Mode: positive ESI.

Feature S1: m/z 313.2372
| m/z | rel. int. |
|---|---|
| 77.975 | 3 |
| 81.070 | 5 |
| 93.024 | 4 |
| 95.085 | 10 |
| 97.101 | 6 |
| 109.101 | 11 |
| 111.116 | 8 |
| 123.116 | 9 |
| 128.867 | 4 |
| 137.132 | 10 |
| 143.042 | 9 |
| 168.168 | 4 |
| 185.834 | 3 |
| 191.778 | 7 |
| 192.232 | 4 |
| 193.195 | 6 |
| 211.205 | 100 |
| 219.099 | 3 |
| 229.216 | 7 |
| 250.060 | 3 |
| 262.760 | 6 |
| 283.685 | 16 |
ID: C18H33O4+; most likely C18H32O4 as [M+H]+. No structure assigned. RT 9.7 min.
Annotated peaks: 81.070 C6H9+ | 95.085 C7H11+ | 97.101 C7H13+ | 109.101 C8H13+ | 111.116 C8H15+ | 123.116 C9H15+ loss of C9H18O4 | 137.132 C10H17+ loss of C8H16O4 | 193.195 C14H25+ loss of C4H8O4 | 211.205 C14H27O+ loss of C4H6O3 | 229.216 C14H29O2+ loss of C4H4O2

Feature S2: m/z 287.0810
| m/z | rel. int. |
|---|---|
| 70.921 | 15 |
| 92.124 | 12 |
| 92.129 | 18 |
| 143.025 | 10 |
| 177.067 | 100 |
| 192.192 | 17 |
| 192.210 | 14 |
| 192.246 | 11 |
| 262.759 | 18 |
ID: Best ion formula, uncertain: C9H21O6P2+. A better scan would help confirm this. RT 10.7 min.
Candidates for C9H20O6P2 [M+H]+, with the chance of each: CCC1(COP(C)(=O)OC)COP(C)(=O)OC1, p=0.29 | none of these, p=0.71
Annotated peaks: 177.067 C7H14O3P+ loss of C2H7O3P

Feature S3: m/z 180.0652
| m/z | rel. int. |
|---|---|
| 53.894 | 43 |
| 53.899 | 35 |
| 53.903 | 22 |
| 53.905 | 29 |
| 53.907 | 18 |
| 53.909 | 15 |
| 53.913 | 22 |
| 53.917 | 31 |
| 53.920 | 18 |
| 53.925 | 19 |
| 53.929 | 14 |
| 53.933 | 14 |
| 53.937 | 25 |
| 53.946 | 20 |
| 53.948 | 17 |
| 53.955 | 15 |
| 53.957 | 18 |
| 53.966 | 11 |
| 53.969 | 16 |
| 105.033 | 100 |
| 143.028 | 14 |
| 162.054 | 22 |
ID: [M+H]+ of C9H9NO3; a weak lead is Hippuric acid, O=C(O)CNC(=O)c1ccccc1 or something close to it. Some main peaks are unassigned, so the spectrum may be mixed. RT 9.2 min.

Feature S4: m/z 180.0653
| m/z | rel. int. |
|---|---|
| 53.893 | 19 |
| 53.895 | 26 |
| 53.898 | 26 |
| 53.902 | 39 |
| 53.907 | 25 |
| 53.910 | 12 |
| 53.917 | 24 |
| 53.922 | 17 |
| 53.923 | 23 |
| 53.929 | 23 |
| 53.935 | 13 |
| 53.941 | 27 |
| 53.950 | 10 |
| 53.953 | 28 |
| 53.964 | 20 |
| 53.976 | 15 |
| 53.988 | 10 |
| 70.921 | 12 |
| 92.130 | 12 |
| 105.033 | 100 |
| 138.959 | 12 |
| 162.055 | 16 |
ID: Composition C9H10NO3+; not identified further. A better scan would help confirm this. Some main peaks are unassigned, so the spectrum may be mixed. RT 10.0 min.

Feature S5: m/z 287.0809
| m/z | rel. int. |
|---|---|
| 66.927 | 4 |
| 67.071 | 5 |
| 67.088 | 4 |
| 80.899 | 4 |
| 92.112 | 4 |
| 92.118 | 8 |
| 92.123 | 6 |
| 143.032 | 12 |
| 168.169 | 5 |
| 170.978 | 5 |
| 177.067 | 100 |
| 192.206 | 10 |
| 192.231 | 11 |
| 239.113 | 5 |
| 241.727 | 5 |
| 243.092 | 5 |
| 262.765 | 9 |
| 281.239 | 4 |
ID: Best ion formula, uncertain: C9H21O6P2+. A better scan would help confirm this. RT 9.9 min.
Candidates for C9H20O6P2 [M+H]+, with the chance of each: CCC1(COP(C)(=O)OC)COP(C)(=O)OC1, p=0.29 | none of these, p=0.71
Annotated peaks: 177.067 C7H14O3P+ loss of C2H7O3P

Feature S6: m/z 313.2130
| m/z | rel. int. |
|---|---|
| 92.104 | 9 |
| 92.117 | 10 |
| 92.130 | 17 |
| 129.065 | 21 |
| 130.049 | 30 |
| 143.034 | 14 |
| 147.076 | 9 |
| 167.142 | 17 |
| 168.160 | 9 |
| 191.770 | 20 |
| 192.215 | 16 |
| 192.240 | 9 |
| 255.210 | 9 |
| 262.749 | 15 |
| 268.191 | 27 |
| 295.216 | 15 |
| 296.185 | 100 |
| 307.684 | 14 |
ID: Best ion formula, uncertain: C16H29N2O4+. A better scan would help confirm this. RT 8.9 min.
Annotated peaks: 129.065 C5H9N2O2+ loss of C11H20O2 | 130.049 C5H8NO3+ loss of C11H21NO | 147.076 C5H11N2O3+ loss of C11H18O | 167.142 C11H19O+ loss of C5H10N2O3 | 268.191 C15H26NO3+ loss of CH3NO | 296.185 C16H26NO4+ loss of NH3

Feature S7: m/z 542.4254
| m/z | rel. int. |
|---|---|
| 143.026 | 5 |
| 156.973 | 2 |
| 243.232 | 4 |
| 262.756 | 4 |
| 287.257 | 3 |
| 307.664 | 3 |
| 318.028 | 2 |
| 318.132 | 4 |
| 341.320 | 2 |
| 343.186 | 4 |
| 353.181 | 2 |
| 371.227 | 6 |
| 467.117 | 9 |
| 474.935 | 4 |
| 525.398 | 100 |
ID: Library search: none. No formula scored well. Mass differences fit NH3 to 525.398. RT 11.1 min.

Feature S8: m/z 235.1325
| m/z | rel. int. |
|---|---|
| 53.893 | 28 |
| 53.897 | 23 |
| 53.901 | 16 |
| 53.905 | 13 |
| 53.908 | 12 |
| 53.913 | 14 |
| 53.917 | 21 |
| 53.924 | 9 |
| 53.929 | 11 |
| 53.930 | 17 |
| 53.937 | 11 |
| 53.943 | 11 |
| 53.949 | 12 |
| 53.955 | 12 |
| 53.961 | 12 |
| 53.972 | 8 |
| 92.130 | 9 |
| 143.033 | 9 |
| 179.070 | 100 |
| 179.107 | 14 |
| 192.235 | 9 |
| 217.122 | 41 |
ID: C14H19O3+; most likely C14H18O3 as [M+H]+. No structure assigned. Some main peaks are unassigned, so the spectrum may be mixed. RT 10.0 min.

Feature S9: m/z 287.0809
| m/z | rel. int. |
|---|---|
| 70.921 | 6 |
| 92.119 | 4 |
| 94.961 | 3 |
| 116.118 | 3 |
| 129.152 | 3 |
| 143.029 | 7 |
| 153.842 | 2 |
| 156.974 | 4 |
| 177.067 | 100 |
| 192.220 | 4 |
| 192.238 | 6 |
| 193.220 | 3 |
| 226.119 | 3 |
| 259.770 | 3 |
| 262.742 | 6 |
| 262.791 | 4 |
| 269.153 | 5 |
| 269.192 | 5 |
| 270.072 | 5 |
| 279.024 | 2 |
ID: C9H21O6P2+; most likely C9H20O6P2 as [M+H]+. No structure assigned. A better scan would help confirm this. RT 9.0 min.
Candidates for C9H20O6P2 [M+H]+, with the chance of each: CCC1(COP(C)(=O)OC)COP(C)(=O)OC1, p=0.24 | none of these, p=0.76
Annotated peaks: 177.067 C7H14O3P+ loss of C2H7O3P

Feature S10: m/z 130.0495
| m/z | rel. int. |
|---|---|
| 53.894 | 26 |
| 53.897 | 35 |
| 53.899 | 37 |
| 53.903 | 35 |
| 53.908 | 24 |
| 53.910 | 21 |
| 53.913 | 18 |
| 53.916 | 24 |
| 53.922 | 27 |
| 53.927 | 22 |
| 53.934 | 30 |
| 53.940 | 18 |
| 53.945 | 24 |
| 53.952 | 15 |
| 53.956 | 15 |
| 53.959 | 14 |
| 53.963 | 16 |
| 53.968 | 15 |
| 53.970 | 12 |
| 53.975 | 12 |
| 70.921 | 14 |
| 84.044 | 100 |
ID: C5H8NO3+; most likely C5H7NO3 as [M+H]+. No structure assigned. Some main peaks are unassigned, so the spectrum may be mixed. RT 9.4 min.

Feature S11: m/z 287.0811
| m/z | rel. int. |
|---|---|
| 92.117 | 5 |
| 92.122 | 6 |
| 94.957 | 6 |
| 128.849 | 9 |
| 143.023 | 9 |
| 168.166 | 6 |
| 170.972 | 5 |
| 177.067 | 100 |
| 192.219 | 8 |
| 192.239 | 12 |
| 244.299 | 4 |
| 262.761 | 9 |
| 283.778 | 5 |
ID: Best ion formula, uncertain: C9H21O6P2+. A better scan would help confirm this. RT 11.7 min.
Candidates for C9H20O6P2 [M+H]+, with the chance of each: CCC1(COP(C)(=O)OC)COP(C)(=O)OC1, p=0.29 | none of these, p=0.71
Annotated peaks: 177.067 C7H14O3P+ loss of C2H7O3P

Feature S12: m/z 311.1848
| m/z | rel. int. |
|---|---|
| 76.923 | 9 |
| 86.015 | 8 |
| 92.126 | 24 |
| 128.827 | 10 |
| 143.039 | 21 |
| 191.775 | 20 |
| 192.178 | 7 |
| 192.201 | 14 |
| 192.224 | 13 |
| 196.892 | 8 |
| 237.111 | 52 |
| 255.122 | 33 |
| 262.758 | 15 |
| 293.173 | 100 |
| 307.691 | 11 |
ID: Best ion formula, uncertain: C17H27O5+. A better scan would help confirm this. RT 9.7 min.
Annotated peaks: 237.111 C13H17O4+ loss of C4H10O | 255.122 C13H19O5+ loss of C4H8 | 293.173 C17H25O4+ loss of H2O

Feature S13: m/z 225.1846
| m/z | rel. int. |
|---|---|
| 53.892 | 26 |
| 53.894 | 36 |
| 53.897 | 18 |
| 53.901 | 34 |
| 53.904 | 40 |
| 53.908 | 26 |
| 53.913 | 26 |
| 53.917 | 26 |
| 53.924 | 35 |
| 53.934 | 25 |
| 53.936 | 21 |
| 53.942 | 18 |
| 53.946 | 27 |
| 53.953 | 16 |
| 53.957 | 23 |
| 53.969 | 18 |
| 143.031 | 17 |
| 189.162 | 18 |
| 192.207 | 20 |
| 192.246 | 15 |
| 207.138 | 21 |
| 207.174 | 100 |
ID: C14H25O2+; most likely C14H24O2 as [M+H]+. No structure assigned. Some main peaks are unassigned, so the spectrum may be mixed. RT 8.9 min.

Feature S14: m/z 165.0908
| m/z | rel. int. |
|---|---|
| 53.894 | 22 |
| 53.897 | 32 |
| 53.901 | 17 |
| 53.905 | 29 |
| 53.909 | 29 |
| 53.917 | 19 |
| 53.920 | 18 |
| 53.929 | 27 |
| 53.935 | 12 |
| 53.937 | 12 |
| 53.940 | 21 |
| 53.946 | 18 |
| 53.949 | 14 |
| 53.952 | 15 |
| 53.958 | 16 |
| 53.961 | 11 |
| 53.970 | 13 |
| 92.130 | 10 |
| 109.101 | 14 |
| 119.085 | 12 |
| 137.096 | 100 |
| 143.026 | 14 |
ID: C10H13O2+; most likely C10H12O2 as [M+H]+. No structure assigned. Some main peaks are unassigned, so the spectrum may be mixed. RT 10.0 min.

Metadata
Source: Homo sapiens
Instrument: LTQ Orbitrap
Study design: Postprandial urine metabolomics in a randomized, single-blinded, two-arm trial of bilberry (Vaccinium myrtillus) and blueberry (Vaccinium corymbosum) supplements. Urine was collected at baseline and several times after intake to follow metabolite kinetics. The data were used to test feature-based molecular networking with nutrition-specific spectral libraries.
Sample metadata: method: positive ionization, DDA, LTQ Orbitrap; treatment: bilberry (Vaccinium myrtillus) supplement; material: urine; time: 0 min
Project: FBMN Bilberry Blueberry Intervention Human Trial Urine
Keywords: Metabolomics, Clinical trial, Human Urine, High Resolution LC-MS
MassIVE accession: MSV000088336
